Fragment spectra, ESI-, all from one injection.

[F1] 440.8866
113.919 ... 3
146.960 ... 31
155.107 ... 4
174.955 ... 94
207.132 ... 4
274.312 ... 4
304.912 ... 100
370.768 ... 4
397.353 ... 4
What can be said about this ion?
Reads as inorganic or metal-containing ion. This scan alone may not settle the call. Estimated probability 0.78. Retention 12.5 min. CE 35.

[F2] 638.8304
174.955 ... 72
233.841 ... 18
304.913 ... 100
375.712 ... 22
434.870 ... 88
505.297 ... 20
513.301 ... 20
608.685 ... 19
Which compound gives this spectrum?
Reads as inorganic or metal-containing ion. Estimated probability 0.80. Retention 12.5 min. CE 35.

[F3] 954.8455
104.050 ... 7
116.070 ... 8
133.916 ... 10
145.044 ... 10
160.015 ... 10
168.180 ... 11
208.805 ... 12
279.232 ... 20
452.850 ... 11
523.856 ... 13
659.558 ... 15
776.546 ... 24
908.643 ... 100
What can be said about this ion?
No annotation. Retention 12.4 min. CE 35.

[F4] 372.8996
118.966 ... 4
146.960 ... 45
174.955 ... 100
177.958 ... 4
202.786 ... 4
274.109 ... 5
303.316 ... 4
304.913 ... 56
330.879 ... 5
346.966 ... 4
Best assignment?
Reads as inorganic or metal-containing ion. Estimated probability 0.80. Retention 12.5 min. CE 35.

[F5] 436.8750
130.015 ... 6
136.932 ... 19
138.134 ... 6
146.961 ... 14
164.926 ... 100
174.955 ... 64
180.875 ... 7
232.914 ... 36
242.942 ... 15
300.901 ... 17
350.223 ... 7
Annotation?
Reads as inorganic or metal-containing ion. Estimated probability 0.80. Retention 12.5 min. CE 35.

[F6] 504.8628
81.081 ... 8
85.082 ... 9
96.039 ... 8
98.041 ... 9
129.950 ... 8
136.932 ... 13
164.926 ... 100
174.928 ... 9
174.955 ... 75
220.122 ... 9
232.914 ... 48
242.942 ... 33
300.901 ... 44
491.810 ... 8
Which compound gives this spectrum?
Reads as inorganic or metal-containing ion. Estimated probability 0.80. Retention 12.4 min. CE 35.

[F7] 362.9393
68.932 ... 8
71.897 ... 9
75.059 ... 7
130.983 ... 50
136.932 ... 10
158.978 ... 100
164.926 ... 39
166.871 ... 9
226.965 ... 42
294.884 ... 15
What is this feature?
Reads as inorganic or metal-containing ion. Estimated probability 0.80. Retention 12.4 min. CE 35.

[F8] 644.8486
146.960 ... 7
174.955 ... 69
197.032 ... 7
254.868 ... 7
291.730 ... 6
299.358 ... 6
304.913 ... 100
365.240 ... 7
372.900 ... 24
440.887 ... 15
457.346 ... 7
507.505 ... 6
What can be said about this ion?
Reads as inorganic or metal-containing ion. Estimated probability 0.80. Retention 12.5 min. CE 35.

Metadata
Organism: Homo sapiens
Acquired on: Obitrap ID-X Tribrid
Study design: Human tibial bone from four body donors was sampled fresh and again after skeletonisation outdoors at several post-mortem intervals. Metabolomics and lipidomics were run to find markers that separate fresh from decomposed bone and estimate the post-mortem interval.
Method: HILIC, negative ESI, metabolomics
Material: tibial bone
Decomposition stage: Skeletonised
Time: 872 days post-mortem
Clinical group: deceased body donor
Dataset: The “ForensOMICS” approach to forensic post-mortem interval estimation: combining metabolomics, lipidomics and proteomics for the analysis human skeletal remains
